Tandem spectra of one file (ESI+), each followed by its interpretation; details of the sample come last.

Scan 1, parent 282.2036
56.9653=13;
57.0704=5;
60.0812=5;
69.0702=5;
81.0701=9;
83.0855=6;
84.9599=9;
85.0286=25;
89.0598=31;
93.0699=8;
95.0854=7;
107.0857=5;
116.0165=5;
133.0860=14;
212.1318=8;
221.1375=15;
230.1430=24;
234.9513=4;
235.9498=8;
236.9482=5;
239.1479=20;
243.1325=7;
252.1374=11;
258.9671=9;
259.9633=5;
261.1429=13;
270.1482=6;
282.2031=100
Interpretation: Ion formula probably C14H29NNaO3+. This ion alone may not settle the call. Observed at 290 s.

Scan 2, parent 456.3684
73.0651=12 (C4H9O+);
81.0700=9 (C6H9+);
89.0597=7;
95.0855=12 (C7H11+);
107.0855=7 (C8H11+);
109.1012=7 (C8H13+);
111.0804=7 (C7H11O+);
119.0857=7 (C9H11+);
121.1013=8 (C9H13+);
129.0910=29 (C7H13O2+);
133.1010=7;
135.1168=6 (C10H15+);
145.1012=10 (C11H13+);
147.1169=9 (C11H15+);
157.1223=11 (C9H17O2+);
159.1170=8 (C12H15+);
161.1325=8 (C12H17+);
213.1640=7 (C16H21+);
215.1800=7 (C16H23+);
227.1801=8 (C17H23+);
253.1952=15;
323.2735=9 (C24H35+);
349.2896=17;
367.2999=16 (C26H39O+ (H11NO4 lost));
385.3104=100 (C26H41O2+ (H9NO3 lost));
386.3134=14;
387.1157=9;
403.3209=31 (C26H43O3+ (2 H2O + NH3 lost))
Interpretation: Tentatively CC(O)C(O)CCC(C)C1CCC2C3C(O)CC4CC(O)CCC4(C)C3CC(O)C12C or a related isomer (C26H46O5, [M+NH4]+). Class: Steroids and steroid derivatives. Observed at 291 s.
Ranked candidates for C26H46O5 [M+NH4]+: CC(O)C(O)CCC(C)C1CCC2C3C(O)CC4CC(O)CCC4(C)C3CC(O)C12C: 22%; CC(CCC(O)CCO)C1CCC2C3C(O)CC4CC(O)CCC4(C)C3CC(O)C12C: 13%; not listed: 65%

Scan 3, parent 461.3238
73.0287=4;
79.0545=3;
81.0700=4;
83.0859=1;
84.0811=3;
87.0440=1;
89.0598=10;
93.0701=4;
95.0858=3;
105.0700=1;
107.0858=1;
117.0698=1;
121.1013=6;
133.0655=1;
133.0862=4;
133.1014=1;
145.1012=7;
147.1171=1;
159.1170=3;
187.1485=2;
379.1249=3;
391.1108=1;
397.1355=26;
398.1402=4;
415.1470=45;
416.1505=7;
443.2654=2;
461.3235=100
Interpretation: Ion formula probably C28H45O5+. A better scan would help confirm this. Observed at 291 s.

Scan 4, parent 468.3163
55.0548=2;
67.0546=3;
73.0287=2;
79.0543=3;
81.0701=4 (C6H9+);
87.0443=4;
89.0598=16 (C4H9O2+);
91.0543=2;
93.0699=3;
95.0855=3;
99.0441=4 (C5H7O2+);
107.0859=4;
109.1011=4 (C8H13+);
121.1011=3;
133.0859=9;
133.1011=3;
135.1167=2;
145.1013=3;
147.1169=5 (C11H15+);
169.1224=100 (C10H17O2+);
170.1260=5;
177.1122=3;
213.1485=16 (C12H21O3+);
225.1848=4;
289.1408=3;
349.1626=5;
409.1796=6
Interpretation: Ion C22H46NO9+, likely [M+NH4]+ of C22H42O9; structure open. Observed at 292 s.

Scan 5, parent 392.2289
57.0704=10 (C4H9+);
60.0812=4;
67.0547=5 (C5H7+);
71.0859=14 (C5H11+);
79.0545=5 (C6H7+);
81.0701=8 (C6H9+);
85.0286=13 (C4H5O2+);
89.0597=3;
90.9767=4;
93.0700=9 (C7H9+);
95.0857=7 (C7H11+);
105.0700=4 (C8H9+);
107.0855=6 (C8H11+);
119.0856=3;
121.0648=3;
121.1013=11 (C9H13+);
133.1011=6;
135.1173=5 (C10H15+);
149.0235=100 (C8H5O3+);
149.1328=10 (C11H17+);
150.0268=13;
165.1274=4;
167.0341=9 (C8H7O4+);
189.1634=3;
195.1382=14 (C12H19O2+);
225.1855=4;
241.1802=4 (C14H25O3+);
255.1589=3
Interpretation: Ion C18H34NO8+, likely [M+NH4]+ of C18H30O8; structure open. Observed at 293 s.

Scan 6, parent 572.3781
57.0705=10 (C4H9+);
59.0496=100 (C3H7O+);
67.0547=12 (C5H7+);
73.0288=18 (C3H5O2+);
81.0701=18 (C6H9+);
87.0440=35 (C4H7O2+);
89.0598=89 (C4H9O2+);
95.0857=10 (C7H11+);
103.0754=10 (C5H11O2+);
107.0857=9 (C8H11+);
110.0366=12 (C6H6O2+•);
115.0757=10 (C6H11O2+);
117.0911=27 (C6H13O2+);
123.1169=16 (C9H15+);
131.0704=59 (C6H11O3+);
133.0860=50;
145.0492=15 (C6H9O4+);
157.1225=10 (C9H17O2+);
171.1379=20 (C10H19O2+);
177.1124=12 (C8H17O4+);
193.0501=18 (C10H9O4+);
202.1076=65 (C9H16NO4+);
203.1107=12;
228.1679=10;
355.2633=91;
357.2784=12;
373.2733=41;
447.3476=11 (C28H47O4+)
Interpretation: Ion formula probably C30H54NO9+. Class: Steroids and steroid derivatives. A better scan would help confirm this. Observed at 293 s.

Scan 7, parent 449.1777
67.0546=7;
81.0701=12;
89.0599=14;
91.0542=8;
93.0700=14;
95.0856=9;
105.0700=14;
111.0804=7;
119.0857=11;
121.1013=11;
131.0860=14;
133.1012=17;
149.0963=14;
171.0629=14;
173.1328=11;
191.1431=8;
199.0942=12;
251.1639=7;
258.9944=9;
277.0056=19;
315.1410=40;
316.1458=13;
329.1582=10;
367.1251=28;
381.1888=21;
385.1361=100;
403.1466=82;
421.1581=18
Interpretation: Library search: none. No confident formula. Small ions: 173.1328 C13H17+, 149.0963 C10H13O+, 131.0860 C10H11+, 121.1013 C9H13+, 119.0857 C9H11+, 111.0804 C7H11O+, 105.0700 C8H9+, 95.0856 C7H11+, 93.0700 C7H9+, 91.0542 C7H7+, 89.0599 C4H9O2+, 81.0701 C6H9+, 67.0546 C5H7+. Observed at 294 s.

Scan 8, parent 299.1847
55.0547=3;
67.0546=9 (C5H7+);
69.0702=4 (C5H9+);
71.0494=6 (C4H7O+);
79.0544=23 (C6H7+);
81.0701=22 (C6H9+);
85.0649=4;
89.0598=6 (C4H9O2+);
91.0542=6 (C7H7+);
93.0699=35 (C7H9+);
95.0855=17 (C7H11+);
97.0648=6 (C6H9O+);
105.0699=36 (C8H9+);
107.0856=12 (C8H11+);
109.1012=14 (C8H13+);
119.0856=26 (C9H11+);
121.1012=100 (C9H13+);
122.1044=4;
123.0805=15 (C8H11O+);
125.0961=16 (C8H13O+);
133.1012=37;
135.1168=12 (C10H15+);
137.1325=6 (C10H17+);
161.1326=77 (C12H17+);
162.1360=4;
179.1432=18 (C12H19O+);
183.1017=6 (C10H15O3+);
239.1644=8 (C14H23O3+ (C2H4O2 lost))
Interpretation: Ion C16H27O5+, likely [M+H]+ of C16H26O5; structure open. Observed at 294 s.

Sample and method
Sample origin: Homo sapiens
Mass spectrometer: Q Exactive
Study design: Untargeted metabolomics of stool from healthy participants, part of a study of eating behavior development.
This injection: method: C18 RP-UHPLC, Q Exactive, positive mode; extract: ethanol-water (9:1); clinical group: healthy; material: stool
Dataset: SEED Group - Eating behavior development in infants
Tags: Metabolomics
MassIVE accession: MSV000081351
